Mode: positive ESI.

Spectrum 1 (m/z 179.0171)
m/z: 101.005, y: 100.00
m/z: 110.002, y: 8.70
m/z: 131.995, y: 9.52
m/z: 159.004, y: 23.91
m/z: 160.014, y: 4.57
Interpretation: Tentative composition C4H12NaO2S2+. This scan alone may not settle the call. Eluted at 0.8 min.
Assigned peaks: 101.005 C2H6NaOS+ loss of C2H6OS

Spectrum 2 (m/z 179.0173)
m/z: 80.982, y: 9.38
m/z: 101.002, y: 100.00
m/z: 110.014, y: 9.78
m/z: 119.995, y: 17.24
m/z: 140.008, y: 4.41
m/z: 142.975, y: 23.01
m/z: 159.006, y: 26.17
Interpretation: Tentative composition C4H12NaO2S2+. Eluted at 1.2 min.
Assigned peaks: 80.982 CH5S2+ loss of C3H7NaO2 | 101.002 C2H6NaOS+ loss of C2H6OS

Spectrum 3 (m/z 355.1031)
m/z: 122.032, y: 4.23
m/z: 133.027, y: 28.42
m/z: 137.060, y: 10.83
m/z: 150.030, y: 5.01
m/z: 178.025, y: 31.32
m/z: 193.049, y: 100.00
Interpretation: [M+H]+ of C16H18O9; a weak lead is Scopolin, COc1cc2ccc(=O)oc2cc1OC1OC(CO)C(O)C(O)C1O or something close to it. Eluted at 1.8 min.
Assigned peaks: 133.027 C8H5O2+ | 137.060 C8H9O2+ | 193.049 C10H9O4+ loss of C6H10O5
Chance of each structure for C16H18O9 [M+H]+: 61% Scopolin, COc1cc2ccc(=O)oc2cc1OC1OC(CO)C(O)C(O)C1O | 5% Magnolioside, COc1cc2oc(=O)ccc2cc1OC1OC(CO)C(O)C(O)C1O | 34% other

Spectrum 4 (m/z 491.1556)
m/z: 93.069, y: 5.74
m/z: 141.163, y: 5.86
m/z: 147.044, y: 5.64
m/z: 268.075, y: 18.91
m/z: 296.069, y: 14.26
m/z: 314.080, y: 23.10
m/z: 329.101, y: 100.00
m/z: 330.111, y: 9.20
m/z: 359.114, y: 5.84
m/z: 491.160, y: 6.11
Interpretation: C24H27O11+; most likely C24H26O11 as [M+H]+. No structure assigned. Eluted at 2.5 min.
Assigned peaks: 93.069 C7H9+ | 147.044 C9H7O2+ | 329.101 C18H17O6+ loss of C6H10O5 | 359.114 C19H19O7+ loss of C5H8O4 | 491.160 precursor
Chance of each structure for C24H26O11 [M+H]+: 20% COc1cc2oc(-c3ccc(C)cc3)c(OC3OC(CO)C(O)C(O)C3O)c(=O)c2c(O)c1OC | 11% COc1cccc(OC2OC(CO)C(O)C(O)C2O)c1-c1cc(=O)c2ccc(OC)c(OC)c2o1 | 9% COc1ccccc1-c1cc(=O)c2c(OC3OC(CO)C(O)C(O)C3O)cc(OC)c(OC)c2o1 | 5% COc1ccc(-c2cc(=O)c3c(OC4OC(CO)C(O)C(O)C4O)c(OC)c(OC)cc3o2)cc1 | 5% 4',5,6-Trimethylscutellarein 7-glucoside, COc1ccc(-c2cc(=O)c3c(OC)c(OC)c(OC4OC(CO)C(O)C(O)C4O)cc3o2)cc1 | 50% other

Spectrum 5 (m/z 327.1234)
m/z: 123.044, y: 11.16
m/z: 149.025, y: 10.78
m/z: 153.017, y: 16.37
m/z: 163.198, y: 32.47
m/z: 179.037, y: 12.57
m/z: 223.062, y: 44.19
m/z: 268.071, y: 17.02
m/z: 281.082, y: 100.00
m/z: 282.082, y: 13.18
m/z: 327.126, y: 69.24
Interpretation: Tentative composition C19H19O5+. Eluted at 2.8 min.
Assigned peaks: 123.044 C7H7O2+ | 149.025 C8H5O3+ loss of C11H14O2 | 153.017 C7H5O4+ loss of C12H14O | 223.062 C11H11O5+ loss of C8H8 | 281.082 C17H13O4+ loss of C2H6O | 327.126 precursor
Chance of each structure for C19H18O5 [M+H]+: 22% Egonol, COc1cc(CCCO)cc2cc(-c3ccc4c(c3)OCO4)oc12 | 5% CCOC(=O)c1c(-c2ccc(OC)cc2)oc2ccc(OC)cc12 | 3% CCOC(=O)c1c(C)oc2c(-c3ccc(OC)cc3)cc(O)cc12 | 70% other

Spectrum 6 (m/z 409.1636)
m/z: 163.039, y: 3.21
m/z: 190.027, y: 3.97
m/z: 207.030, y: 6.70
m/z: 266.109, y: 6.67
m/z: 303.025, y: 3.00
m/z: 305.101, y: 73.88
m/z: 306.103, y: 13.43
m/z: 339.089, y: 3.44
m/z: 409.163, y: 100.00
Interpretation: [M+Na]+ of C22H26O6; a weak lead is COc1cc(OC)c2c(c1CC(O)C(C)(C)O)OC(c1ccccc1)CC2=O or something close to it. Eluted at 2.9 min.
Assigned peaks: 163.039 C9H7O3+ | 207.030 C10H7O5+ | 409.163 precursor
Chance of each structure for C22H26O6 [M+Na]+: 41% COc1cc(OC)c2c(c1CC(O)C(C)(C)O)OC(c1ccccc1)CC2=O | 59% other

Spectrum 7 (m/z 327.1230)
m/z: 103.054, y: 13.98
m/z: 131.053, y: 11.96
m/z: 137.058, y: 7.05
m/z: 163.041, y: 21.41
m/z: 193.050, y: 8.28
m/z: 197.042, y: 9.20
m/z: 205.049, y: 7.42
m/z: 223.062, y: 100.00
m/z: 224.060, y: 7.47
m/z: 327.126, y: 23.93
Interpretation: C19H19O5+; most likely C19H18O5 as [M+H]+. No structure assigned. Eluted at 3.1 min.
Assigned peaks: 103.054 C8H7+ | 137.058 C8H9O2+ loss of C11H10O3 | 193.050 C10H9O4+ loss of C9H10O | 205.049 C11H9O4+ loss of C8H10O | 223.062 C11H11O5+ loss of C8H8 | 327.126 precursor
Chance of each structure for C19H18O5 [M+H]+: 22% [3,5-dimethoxy-2-[(E)-3-phenylprop-2-enoyl]phenyl] acetate, COc1cc(OC)c(C(=O)C=Cc2ccccc2)c(OC(C)=O)c1 | 78% other

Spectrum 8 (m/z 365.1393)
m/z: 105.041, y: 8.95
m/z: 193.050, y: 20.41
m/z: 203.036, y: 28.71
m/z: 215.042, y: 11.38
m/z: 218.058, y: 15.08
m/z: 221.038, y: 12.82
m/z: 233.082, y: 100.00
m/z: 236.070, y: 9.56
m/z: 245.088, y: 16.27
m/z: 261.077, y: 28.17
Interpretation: Tentative composition C22H21O5+. This scan alone may not settle the call. Eluted at 3.2 min.
Assigned peaks: 193.050 C10H9O4+ loss of C12H12O | 203.036 C11H7O4+ loss of C11H14O | 233.082 C13H13O4+ loss of C9H8O | 261.077 C14H13O5+ loss of C8H8

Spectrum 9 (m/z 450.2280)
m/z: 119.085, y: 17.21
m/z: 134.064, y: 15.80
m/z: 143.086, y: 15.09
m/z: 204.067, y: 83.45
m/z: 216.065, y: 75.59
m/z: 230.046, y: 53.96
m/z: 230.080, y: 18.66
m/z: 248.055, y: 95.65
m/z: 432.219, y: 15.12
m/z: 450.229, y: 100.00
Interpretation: C27H32NO5+; most likely C27H31NO5 as [M+H]+. No structure assigned. Eluted at 3.2 min.
Assigned peaks: 119.085 C9H11+ | 143.086 C11H11+ | 204.067 C11H10NO3+ | 216.065 C12H10NO3+ | 230.046 C12H8NO4+ | 230.080 C13H12NO3+ | 248.055 C12H10NO5+ | 432.219 C27H30NO4+ loss of H2O | 450.229 precursor
Chance of each structure for C27H31NO5 [M+H]+: 3% CC=CC1C(C(=O)c2c(O)c(-c3ccc(O)cc3)c[nH]c2=O)C=C(C)C2CCC(CO)CC21 | 3% CC=CC1C2CC(C)CCC2C(C)(O)C2Oc3[nH]cc(-c4ccc(O)cc4)c(=O)c3C(=O)C12 | 3% Campyridone D, CC=CC1C2CC(C)CCC2C(C)(O)C2Oc3c(-c4ccc(O)cc4)cnc(O)c3C(=O)C12 | 3% Hydroxyl-ilicicolin H, CC1=CC(C(=O)c2c(O)c(-c3ccc(O)cc3)c[nH]c2=O)C(C=CCO)C2CC(C)CCC12 | 88% other

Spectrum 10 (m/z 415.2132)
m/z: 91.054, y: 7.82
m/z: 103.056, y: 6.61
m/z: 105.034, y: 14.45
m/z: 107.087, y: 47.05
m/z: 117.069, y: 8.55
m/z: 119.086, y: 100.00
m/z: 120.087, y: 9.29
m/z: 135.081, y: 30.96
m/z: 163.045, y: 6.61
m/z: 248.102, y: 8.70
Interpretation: [M+Na]+ of C22H32O6; a weak lead is CC(=O)OCC(=CC(=O)O)CCC1C(C=O)=CC(O)C2C(C)(C)CCCC12C or something close to it. Eluted at 3.4 min.
Assigned peaks: 91.054 C7H7+ | 105.034 C7H5O+ | 107.087 C8H11+ | 119.086 C9H11+ | 135.081 C9H11O+
Chance of each structure for C22H32O6 [M+Na]+: 47% CC(=O)OCC(=CC(=O)O)CCC1C(C=O)=CC(O)C2C(C)(C)CCCC12C | 53% other

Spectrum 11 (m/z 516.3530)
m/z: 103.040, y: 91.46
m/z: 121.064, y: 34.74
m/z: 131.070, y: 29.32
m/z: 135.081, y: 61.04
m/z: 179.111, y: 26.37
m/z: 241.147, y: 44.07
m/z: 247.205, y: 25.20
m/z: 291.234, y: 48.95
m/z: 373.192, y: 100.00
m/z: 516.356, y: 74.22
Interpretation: The ion is C27H50NO8+. Eluted at 4.1 min.
Assigned peaks: 103.040 C4H7O3+ | 121.064 C8H9O+ | 131.070 C6H11O3+ | 135.081 C9H11O+ | 247.205 C17H27O+ | 291.234 C19H31O2+ | 516.356 precursor

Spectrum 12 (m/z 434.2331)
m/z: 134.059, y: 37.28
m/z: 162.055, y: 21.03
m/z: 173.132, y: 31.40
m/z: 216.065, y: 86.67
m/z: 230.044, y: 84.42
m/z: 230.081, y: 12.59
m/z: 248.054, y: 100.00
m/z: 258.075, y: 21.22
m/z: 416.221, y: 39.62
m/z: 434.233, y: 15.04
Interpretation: C27H32NO4+; most likely C27H31NO4 as [M+H]+. No structure assigned. Eluted at 4.2 min.
Assigned peaks: 134.059 C8H8NO+ | 162.055 C9H8NO2+ | 173.132 C13H17+ | 216.065 C12H10NO3+ | 230.044 C12H8NO4+ | 230.081 C13H12NO3+ | 258.075 C14H12NO4+ loss of C13H20 | 416.221 C27H30NO3+ loss of H2O | 434.233 precursor
Chance of each structure for C27H31NO4 [M+H]+: 50% Ilicicolin H, CC=CC1C(C(=O)c2c(O)ncc(-c3ccc(O)cc3)c2O)C=C(C)C2CCC(C)CC21 | 8% CC1CCC2C(C=CC(C)C2(C)C=CC(=O)c2c(O)c(-c3ccc(O)cc3)c[nH]c2=O)C1 | 42% other

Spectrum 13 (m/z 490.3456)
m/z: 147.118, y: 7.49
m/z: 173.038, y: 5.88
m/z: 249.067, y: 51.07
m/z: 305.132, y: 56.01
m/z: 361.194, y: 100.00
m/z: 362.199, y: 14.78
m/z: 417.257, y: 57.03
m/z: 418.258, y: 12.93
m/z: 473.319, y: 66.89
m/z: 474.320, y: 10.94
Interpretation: Tentative composition C29H49NO3P+. This scan alone may not settle the call. Eluted at 5.2 min.
Assigned peaks: 147.118 C11H15+ | 305.132 C17H22O3P+ loss of C12H27N | 361.194 C21H30O3P+ loss of C8H19N | 417.257 C25H38O3P+ loss of C4H11N | 473.319 C29H46O3P+ loss of NH3
Chance of each structure for C29H45O3P [M+NH4]+: 29% bis(2,4-ditert-butylphenyl) methyl phosphite, COP(Oc1ccc(C(C)(C)C)cc1C(C)(C)C)Oc1ccc(C(C)(C)C)cc1C(C)(C)C | 8% CC(C)(C)c1ccc(OP(C)(=O)Oc2ccc(C(C)(C)C)cc2C(C)(C)C)c(C(C)(C)C)c1 | 63% other

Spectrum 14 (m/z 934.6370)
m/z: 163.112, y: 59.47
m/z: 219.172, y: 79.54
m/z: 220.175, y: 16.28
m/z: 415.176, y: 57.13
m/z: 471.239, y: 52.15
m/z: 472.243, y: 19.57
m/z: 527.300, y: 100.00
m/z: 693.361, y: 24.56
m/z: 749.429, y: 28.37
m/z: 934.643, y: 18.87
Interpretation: Likely CC(C)(C)c1cc(CCC(=O)OCC(CO)(COC(=O)CCc2cc(C(C)(C)C)c(O)c(C(C)(C)C)c2)COC(=O)CCc2cc(C(C)(C)C)c(O)c(C(C)(C)C)c2)cc(C(C)(C)C)c1O (C56H84O10, [M+NH4]+). Eluted at 5.4 min.
Assigned peaks: 163.112 C11H15O+ | 219.172 C15H23O+ from *Cc1cc(C(C)(C)C)c(O)c(C(C)(C)C)c1 | 415.176 C23H27O7+ | 471.239 C27H35O7+ | 527.300 C31H43O7+ | 693.361 C40H53O10+ | 749.429 C44H61O10+ loss of C12H27N | 934.643 precursor
Chance of each structure for C56H84O10 [M+NH4]+: 73% CC(C)(C)c1cc(CCC(=O)OCC(CO)(COC(=O)CCc2cc(C(C)(C)C)c(O)c(C(C)(C)C)c2)COC(=O)CCc2cc(C(C)(C)C)c(O)c(C(C)(C)C)c2)cc(C(C)(C)C)c1O | 27% other

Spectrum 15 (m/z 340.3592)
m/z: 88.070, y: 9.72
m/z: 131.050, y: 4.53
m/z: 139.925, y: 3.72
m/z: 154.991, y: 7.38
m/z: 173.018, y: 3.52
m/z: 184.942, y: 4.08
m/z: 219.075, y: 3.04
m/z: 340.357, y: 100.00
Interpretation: Tentative composition C22H46NO+. This scan alone may not settle the call. Eluted at 5.4 min.

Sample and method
Acquired on: Maxis II HD Bruker q-TOF
Material: methyl 4,8-dihydroxy-6-(hydroxymethyl)-9-oxo-4,4a-dihydroxanthene-1-carboxylate
Run type: standard
Data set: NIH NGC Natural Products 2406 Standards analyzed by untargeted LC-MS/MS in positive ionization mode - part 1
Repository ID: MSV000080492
